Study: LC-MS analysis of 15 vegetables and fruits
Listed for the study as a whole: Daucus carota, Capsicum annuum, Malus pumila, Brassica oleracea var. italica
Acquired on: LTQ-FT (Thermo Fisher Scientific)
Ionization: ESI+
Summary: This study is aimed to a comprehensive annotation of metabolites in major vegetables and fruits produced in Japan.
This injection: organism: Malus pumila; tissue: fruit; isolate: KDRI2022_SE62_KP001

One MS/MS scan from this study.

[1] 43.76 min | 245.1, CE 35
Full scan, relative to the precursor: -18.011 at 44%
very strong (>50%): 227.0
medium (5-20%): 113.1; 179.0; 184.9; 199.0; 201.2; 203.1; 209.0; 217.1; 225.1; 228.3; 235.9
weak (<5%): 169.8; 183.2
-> Best ion formula, uncertain: C12H21O5+. The call may need more than this one scan.
